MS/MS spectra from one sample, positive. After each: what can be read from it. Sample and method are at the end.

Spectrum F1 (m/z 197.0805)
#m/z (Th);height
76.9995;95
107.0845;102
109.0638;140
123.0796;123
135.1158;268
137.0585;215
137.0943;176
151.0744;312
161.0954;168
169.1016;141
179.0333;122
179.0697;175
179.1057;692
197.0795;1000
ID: The ion is C10H13O4+. This scan alone may not settle the call. Observed at 0.4 min.

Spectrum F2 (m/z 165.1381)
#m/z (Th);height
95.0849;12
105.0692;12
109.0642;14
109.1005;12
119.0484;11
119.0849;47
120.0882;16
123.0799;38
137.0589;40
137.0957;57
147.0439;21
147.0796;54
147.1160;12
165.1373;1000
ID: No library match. No formula scored well. Small ions: 119.0849 C9H11+, 109.1005 C8H13+, 105.0692 C8H9+, 95.0849 C7H11+. Observed at 0.7 min.

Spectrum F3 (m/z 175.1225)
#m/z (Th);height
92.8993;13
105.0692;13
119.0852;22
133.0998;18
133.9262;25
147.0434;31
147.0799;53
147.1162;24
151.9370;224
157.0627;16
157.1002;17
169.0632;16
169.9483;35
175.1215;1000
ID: Tentative composition C11H15N2+. The call may need more than this one scan. Observed at 0.7 min.

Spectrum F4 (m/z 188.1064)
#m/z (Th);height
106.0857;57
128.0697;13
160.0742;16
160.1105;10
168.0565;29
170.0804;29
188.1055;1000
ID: The ion is C12H14NO+. Another ion of the same compound would help confirm this. Observed at 1.4 min.

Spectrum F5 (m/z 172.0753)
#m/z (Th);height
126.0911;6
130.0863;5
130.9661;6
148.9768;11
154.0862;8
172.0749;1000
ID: Tentative composition C11H10NO+. Another ion of the same compound would help confirm this. Observed at 2.1 min.

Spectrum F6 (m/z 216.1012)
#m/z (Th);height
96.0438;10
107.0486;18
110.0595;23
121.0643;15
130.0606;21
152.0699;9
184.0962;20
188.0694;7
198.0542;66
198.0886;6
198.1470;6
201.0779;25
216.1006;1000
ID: The ion is C13H14NO2+. Observed at 2.3 min.

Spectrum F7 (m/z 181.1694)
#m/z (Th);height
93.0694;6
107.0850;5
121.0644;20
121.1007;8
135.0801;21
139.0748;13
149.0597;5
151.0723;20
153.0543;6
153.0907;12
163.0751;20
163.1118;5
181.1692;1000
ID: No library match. No formula scored well. Small ions: 121.1007 C9H13+, 107.0850 C8H11+, 93.0694 C7H9+. Observed at 3.6 min.

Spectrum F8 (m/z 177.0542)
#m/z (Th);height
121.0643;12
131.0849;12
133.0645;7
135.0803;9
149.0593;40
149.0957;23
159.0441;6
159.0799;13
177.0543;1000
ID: Tentative composition C10H9O3+. The call may need more than this one scan. Confidence 0.84. Observed at 4.4 min.

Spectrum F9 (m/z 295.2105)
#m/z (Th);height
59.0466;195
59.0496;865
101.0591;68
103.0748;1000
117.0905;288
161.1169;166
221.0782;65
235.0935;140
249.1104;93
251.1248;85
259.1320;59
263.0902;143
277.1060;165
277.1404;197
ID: Likely formula C14H30O6 ([M+H]+, ion C14H31O6+). Confidence 0.77. Observed at 4.4 min.

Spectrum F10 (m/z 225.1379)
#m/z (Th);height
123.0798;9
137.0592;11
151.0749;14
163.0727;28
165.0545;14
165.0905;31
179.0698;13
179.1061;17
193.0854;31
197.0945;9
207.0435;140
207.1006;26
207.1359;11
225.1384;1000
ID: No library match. No formula scored well. Observed at 4.9 min.

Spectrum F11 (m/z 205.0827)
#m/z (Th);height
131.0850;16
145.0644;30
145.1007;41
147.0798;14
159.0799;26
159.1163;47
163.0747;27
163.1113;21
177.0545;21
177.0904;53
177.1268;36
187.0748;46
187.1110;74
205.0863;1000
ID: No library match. No formula scored well. Observed at 5.1 min.

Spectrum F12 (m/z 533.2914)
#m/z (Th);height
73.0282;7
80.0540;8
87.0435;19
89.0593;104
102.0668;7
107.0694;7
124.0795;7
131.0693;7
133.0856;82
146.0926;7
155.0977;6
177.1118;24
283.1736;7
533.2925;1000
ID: Likely formula C24H46O11 ([M+Na]+, ion C24H46NaO11+). Another ion of the same compound would help confirm this. Confidence 0.73. Observed at 5.2 min.

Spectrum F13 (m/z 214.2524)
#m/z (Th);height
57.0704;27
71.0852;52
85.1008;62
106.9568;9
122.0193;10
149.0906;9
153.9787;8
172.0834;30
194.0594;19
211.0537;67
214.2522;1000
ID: The ion is C14H32N+. Observed at 6.9 min.

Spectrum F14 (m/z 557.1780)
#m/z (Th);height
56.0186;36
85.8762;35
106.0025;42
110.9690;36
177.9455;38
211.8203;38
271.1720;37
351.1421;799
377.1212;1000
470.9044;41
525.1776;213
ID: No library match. Tentative formulas, best first: C24H33N2O11S+ (53% of fragment height); C27H34NaO9S+ (59% of fragment height). Observed at 7.3 min.

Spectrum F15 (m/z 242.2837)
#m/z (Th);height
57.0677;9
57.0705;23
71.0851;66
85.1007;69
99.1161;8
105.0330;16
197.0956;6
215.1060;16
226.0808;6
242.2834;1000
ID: The ion is C16H36N+. This scan alone may not settle the call. Confidence 0.97. Observed at 8.1 min.

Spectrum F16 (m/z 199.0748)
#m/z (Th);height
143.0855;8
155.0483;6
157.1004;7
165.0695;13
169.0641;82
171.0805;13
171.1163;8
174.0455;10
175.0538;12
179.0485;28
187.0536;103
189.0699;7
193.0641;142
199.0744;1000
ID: The ion is C13H11O2+. May be an in-source fragment. Observed at 8.2 min.

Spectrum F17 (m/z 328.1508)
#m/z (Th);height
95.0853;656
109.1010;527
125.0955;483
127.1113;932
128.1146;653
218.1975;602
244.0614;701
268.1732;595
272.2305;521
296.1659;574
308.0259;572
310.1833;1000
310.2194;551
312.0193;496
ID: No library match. No formula scored well. Small ions: 127.1113 C8H15O+, 125.0955 C8H13O+, 109.1010 C8H13+, 95.0853 C7H11+. Observed at 9.1 min.

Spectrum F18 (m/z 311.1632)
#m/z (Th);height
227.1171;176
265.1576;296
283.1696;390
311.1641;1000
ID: The ion is C20H23O3+. This scan alone may not settle the call. Observed at 9.4 min.

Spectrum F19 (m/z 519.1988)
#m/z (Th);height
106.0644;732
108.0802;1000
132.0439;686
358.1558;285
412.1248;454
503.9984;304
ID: Likely formula C29H25F3N4O2 ([M+H]+, ion C29H26F3N4O2+). Class: Benzene and substituted derivatives. Confidence 0.83. Observed at 9.5 min.

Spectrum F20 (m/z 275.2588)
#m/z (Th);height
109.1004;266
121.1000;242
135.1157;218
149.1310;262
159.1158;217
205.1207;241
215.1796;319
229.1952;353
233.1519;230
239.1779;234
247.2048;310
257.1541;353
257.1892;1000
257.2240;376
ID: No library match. No formula scored well. Observed at 10.2 min.

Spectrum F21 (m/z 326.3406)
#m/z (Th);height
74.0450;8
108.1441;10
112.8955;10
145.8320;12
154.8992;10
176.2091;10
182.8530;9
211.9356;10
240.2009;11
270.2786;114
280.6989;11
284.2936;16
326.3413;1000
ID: Tentative composition C21H44NO+. Confidence 0.90. Observed at 11.4 min.

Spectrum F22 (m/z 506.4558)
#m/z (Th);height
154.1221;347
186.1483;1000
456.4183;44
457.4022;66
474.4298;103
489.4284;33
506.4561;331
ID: Likely formula C32H59NO3 ([M+H]+, ion C32H60NO3+). Confidence 0.89. Observed at 12.4 min.
Ranked candidates for C32H59NO3 [M+H]+: CCCCCCCCC=CCCCCCCCCCCCC(=O)NCC1(CC(=O)OC)CCCCC1 (in silico), p=20% | not listed, p=80%

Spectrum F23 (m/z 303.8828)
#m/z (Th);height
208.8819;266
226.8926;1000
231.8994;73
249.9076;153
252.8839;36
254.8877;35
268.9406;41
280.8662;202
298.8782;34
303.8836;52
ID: Reads as inorganic or metal-containing ion. Confidence 0.80. Observed at 14.3 min.

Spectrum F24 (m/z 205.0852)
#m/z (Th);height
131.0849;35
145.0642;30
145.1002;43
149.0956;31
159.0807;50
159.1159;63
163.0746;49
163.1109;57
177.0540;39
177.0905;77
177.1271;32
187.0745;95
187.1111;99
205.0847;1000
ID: The ion is C12H13O3+. Confidence 0.98. Observed at 15.0 min.

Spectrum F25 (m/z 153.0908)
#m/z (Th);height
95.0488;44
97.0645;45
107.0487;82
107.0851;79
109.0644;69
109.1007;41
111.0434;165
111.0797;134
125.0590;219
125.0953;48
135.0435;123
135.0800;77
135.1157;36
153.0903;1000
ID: The ion is C9H13O2+. This scan alone may not settle the call. Confidence 0.96. Observed at 15.2 min.

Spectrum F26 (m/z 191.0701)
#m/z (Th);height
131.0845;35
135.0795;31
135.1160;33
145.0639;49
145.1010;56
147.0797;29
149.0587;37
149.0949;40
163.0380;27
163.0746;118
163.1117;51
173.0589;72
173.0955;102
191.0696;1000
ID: Tentative composition C11H11O3+. Confidence 0.82. Observed at 15.9 min.

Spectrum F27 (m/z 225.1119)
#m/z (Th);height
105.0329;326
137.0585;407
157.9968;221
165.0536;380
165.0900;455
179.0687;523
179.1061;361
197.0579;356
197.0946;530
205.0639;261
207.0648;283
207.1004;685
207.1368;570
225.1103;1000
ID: Tentative composition C12H17O4+. Confidence 0.61. Observed at 15.9 min.

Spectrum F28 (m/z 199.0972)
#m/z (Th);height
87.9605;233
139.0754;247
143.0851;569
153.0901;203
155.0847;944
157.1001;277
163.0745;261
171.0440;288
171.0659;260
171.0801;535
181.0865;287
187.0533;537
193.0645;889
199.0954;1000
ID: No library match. No formula scored well. Precursor loses H2O to 181.0865, C2H4 to 171.0659, C2H4O2 to 139.0754. Small ions: 171.0659 C9H7N4+, 157.1001 C12H13+, 155.0847 C12H11+, 143.0851 C11H11+. Observed at 16.0 min.

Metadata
Source given for the study: environmental samples
Mass spectrometer: LTQ Orbitrap Elite
Material: aerosol
Setting: coastal air
Latitude and longitude as deposited: 32.58 N, 117.13 W
Site: Imperial Beach
Method: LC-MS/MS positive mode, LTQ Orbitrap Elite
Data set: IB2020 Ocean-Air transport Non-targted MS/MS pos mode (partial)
